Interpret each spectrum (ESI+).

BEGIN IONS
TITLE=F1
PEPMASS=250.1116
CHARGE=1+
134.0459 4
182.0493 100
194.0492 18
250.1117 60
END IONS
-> [M+H]+ of C11H15N5S; best candidate, uncertain: N-(3-methylbut-2-enyl)-2-methylsulfanyl-7H-purin-6-amine, CSc1nc(NCC=C(C)C)c2[nH]cnc2n1. (p = 0.61). Eluted at 3.3 min.
Structure candidates for C11H15N5S [M+H]+, most likely first: 61% N-(3-methylbut-2-enyl)-2-methylsulfanyl-7H-purin-6-amine, CSc1nc(NCC=C(C)C)c2[nH]cnc2n1; 39% something else
Peaks: 182.0493: C6H8N5S+; 194.0492: C7H8N5S+; 250.1117: C11H16N5S+ (precursor)

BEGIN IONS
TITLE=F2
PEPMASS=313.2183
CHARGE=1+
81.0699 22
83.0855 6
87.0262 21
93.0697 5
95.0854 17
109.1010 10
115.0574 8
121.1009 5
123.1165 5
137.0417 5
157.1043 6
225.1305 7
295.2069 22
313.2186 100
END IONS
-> Fragments with one fitting formula: 123.1165 C9H15+, 121.1009 C9H13+, 109.1010 C8H13+, 95.0854 C7H11+, 93.0697 C7H9+, 83.0855 C6H11+, 81.0699 C6H9+. No formula scored well. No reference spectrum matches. Eluted at 4.6 min.

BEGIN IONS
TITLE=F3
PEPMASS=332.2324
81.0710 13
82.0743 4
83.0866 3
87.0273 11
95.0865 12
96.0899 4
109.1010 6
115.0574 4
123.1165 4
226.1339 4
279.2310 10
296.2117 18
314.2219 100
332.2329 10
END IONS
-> C19H30N3O2+; most likely C19H29N3O2 as [M+H]+. No structure assigned. (p = 0.79). Eluted at 4.5 min.
Peaks: 109.1010: C8H13+; 279.2310: C16H29N3O+•; 296.2117: C19H26N3+; 314.2219: C19H28N3O+; 332.2329: C19H30N3O2+ (precursor)

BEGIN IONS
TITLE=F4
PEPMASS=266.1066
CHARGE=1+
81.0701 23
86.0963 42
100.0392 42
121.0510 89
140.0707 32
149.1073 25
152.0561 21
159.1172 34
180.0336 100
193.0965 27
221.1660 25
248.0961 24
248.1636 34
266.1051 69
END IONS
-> C11H16N5OS+; most likely C11H15N5OS as [M+H]+. No structure assigned. Likely class: Imidazopyrimidines. A better scan would help confirm this. (p = 0.90). Eluted at 2.7 min.
Structure candidates for C11H15N5OS [M+H]+, most likely first: 17% CC(C)=CCNc1nc(S(C)=O)nc2nc[nH]c12 (in silico); 83% something else
Peaks: 81.0701: C6H9+; 86.0963: C5H12N+; 121.0510: C5H5N4+; 149.1073: C9H13N2+; 152.0561: C5H6N5O+; 180.0336: C6H6N5S+; 193.0965: C8H11N5O+•; 248.0961: C11H14N5S+; 266.1051: C11H16N5OS+ (precursor)

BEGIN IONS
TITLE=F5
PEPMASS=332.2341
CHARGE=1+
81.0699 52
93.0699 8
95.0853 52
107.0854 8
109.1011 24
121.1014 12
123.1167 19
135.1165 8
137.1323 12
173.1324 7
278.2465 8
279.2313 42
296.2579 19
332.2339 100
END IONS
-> Precursor loses HCl to 296.2579. Fragments with one fitting formula: 173.1324 C13H17+, 137.1323 C10H17+, 135.1165 C10H15+, 123.1167 C9H15+, 121.1014 C9H13+, 109.1011 C8H13+, 107.0854 C8H11+, 95.0853 C7H11+, 93.0699 C7H9+, 81.0699 C6H9+. Ranked ion formulas (unconfirmed): C17H35NO3P+ 0.26. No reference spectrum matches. Eluted at 3.8 min.

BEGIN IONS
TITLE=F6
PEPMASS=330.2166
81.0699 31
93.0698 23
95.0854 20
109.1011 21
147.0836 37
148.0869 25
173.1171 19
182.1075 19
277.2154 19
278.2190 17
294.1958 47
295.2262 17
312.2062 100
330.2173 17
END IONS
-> Best ion formula, uncertain: C18H33O3S+. What was isolated is the M+1 isotope of that ion. (p = 0.71). Eluted at 4.6 min.

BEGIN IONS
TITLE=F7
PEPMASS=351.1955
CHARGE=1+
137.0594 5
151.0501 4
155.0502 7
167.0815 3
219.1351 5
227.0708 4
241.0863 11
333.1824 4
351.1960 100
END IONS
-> Best ion formula, uncertain: C18H32NaO3S+. Another ion of the same compound would help confirm this. (p = 0.74). Eluted at 4.3 min.
Peaks: 137.0594: C8H9O2+; 155.0502: C6H12NaOS+; 219.1351: C12H20NaO2+; 227.0708: C9H16NaO3S+; 241.0863: C10H18NaO3S+; 351.1960: C18H32NaO3S+ (precursor)

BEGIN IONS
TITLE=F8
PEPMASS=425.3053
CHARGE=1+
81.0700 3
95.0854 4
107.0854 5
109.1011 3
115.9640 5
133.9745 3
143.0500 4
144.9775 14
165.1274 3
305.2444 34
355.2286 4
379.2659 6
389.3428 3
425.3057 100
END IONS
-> Fragments with one fitting formula: 165.1274 C11H17O+, 109.1011 C8H13+, 107.0854 C8H11+, 95.0854 C7H11+, 81.0700 C6H9+. No formula scored well. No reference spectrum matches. Eluted at 6.1 min.

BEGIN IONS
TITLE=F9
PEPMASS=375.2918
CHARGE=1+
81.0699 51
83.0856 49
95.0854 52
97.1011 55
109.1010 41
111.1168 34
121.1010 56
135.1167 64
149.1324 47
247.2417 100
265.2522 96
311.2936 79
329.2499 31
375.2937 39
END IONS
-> Precursor loses C2H6O to 329.2499. Ranked ion formulas (unconfirmed): C21H43O3S+ 0.82. The first would be C21H42O3S as [M+H]+. Assuming C21H43O3S+: fragments: 329.2499 C19H37O2S+, 311.2936 C20H39O2+, 265.2522 C18H33O+, 247.2417 C18H31+, 149.1324 C11H17+, 135.1167 C10H15+, 121.1010 C9H13+, 111.1168 C8H15+, 109.1010 C8H13+, 97.1011 C7H13+, 95.0854 C7H11+, 83.0856 C6H11+, 81.0699 C6H9+. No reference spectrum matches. Eluted at 6.2 min.

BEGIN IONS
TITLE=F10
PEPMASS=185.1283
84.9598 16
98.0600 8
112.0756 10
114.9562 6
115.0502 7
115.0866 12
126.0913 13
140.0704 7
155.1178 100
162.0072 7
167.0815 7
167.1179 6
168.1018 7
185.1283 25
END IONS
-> C9H17N2O2+; most likely C9H16N2O2 as [M+H]+. No structure assigned. (p = 0.78). Eluted at 0.7 min.
Peaks: 98.0600: C5H8NO+; 112.0756: C6H10NO+; 115.0502: C4H7N2O2+; 115.0866: C5H11N2O+; 126.0913: C7H12NO+; 140.0704: C7H10NO2+; 155.1178: C8H15N2O+; 167.1179: C9H15N2O+; 168.1018: C9H14NO2+; 185.1283: C9H17N2O2+ (precursor)

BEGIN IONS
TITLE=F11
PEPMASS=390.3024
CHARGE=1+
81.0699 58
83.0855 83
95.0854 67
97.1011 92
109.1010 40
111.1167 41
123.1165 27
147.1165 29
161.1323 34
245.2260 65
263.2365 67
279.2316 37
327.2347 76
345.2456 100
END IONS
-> Precursor loses C2H7N to 345.2456. Ranked ion formulas (unconfirmed): C21H44NO3S+ 0.68. The first would be C21H43NO3S as [M+H]+. Assuming C21H44NO3S+: fragment formulas: 345.2456 C19H37O3S+, 327.2347 C19H35O2S+, 279.2316 C18H31O2+, 263.2365 C18H31O+, 245.2260 C18H29+, 161.1323 C12H17+, 147.1165 C11H15+, 123.1165 C9H15+, 111.1167 C8H15+, 109.1010 C8H13+, 97.1011 C7H13+, 95.0854 C7H11+, 83.0855 C6H11+, 81.0699 C6H9+. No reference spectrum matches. Eluted at 4.8 min.

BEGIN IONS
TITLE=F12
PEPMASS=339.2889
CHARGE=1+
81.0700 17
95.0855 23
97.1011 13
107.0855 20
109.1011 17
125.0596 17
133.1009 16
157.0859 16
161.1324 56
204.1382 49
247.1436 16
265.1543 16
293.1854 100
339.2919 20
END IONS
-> Best ion formula, uncertain: C21H39O3+. (p = 0.73). Eluted at 6.4 min.
Peaks: 81.0700: C6H9+; 95.0855: C7H11+; 97.1011: C7H13+; 107.0855: C8H11+; 109.1011: C8H13+; 125.0596: C7H9O2+; 133.1009: C10H13+; 157.0859: C8H13O3+; 161.1324: C12H17+; 339.2919: C21H39O3+ (precursor)

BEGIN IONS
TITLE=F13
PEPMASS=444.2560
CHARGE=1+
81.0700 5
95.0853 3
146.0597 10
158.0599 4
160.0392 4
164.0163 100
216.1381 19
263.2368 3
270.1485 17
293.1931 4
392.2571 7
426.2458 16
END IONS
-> Best ion formula, uncertain: C26H38NO3S+. (p = 0.53). Eluted at 6.0 min.
Peaks: 81.0700: C6H9+; 146.0597: C9H8NO+; 160.0392: C9H6NO2+; 164.0163: C8H6NOS+; 216.1381: C14H18NO+; 270.1485: C17H20NO2+; 293.1931: C18H29OS+; 392.2571: C26H34NO2+; 426.2458: C26H36NO2S+

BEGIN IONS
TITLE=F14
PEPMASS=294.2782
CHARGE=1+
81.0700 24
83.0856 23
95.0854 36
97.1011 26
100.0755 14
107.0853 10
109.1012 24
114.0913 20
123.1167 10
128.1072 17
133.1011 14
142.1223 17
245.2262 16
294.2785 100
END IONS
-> Tentatively the lipid FA 18:2 amide of methylamine (C19H35NO, [M+H]+). (p = 0.70). Eluted at 6.1 min.
Peaks: 81.0700: C6H9+; 83.0856: C6H11+; 95.0854: C7H11+; 97.1011: C7H13+; 100.0755: C5H10NO+; 107.0853: C8H11+; 109.1012: C8H13+; 114.0913: C6H12NO+; 123.1167: C9H15+; 128.1072: C7H14NO+; 133.1011: C10H13+; 142.1223: C8H16NO+; 245.2262: C18H29+; 294.2785: C19H36NO+ (precursor)

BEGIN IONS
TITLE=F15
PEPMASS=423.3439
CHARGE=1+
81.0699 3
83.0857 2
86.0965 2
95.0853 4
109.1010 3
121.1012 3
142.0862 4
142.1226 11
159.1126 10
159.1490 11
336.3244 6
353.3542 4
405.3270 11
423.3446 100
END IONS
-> Fragments with one fitting formula: 159.1490 C8H19N2O+, 159.1126 C7H15N2O2+, 142.1226 C8H16NO+, 142.0862 C7H12NO2+, 121.1012 C9H13+, 109.1010 C8H13+, 95.0853 C7H11+, 86.0965 C5H12N+, 83.0857 C6H11+, 81.0699 C6H9+. Commonly read as 86.0965 (leucine or isoleucine immonium), though other structures fit. No formula scored well. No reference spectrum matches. Eluted at 6.4 min.

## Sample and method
Organism: Homo sapiens
MS platform: Q Exactive
Extract: methanol-water (1:1)
Material: tooth powder
Method: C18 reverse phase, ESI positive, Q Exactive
Clinical group: no disease reported
Study: phase2 1000 teeth
Tags: Teeth, Stains
Repository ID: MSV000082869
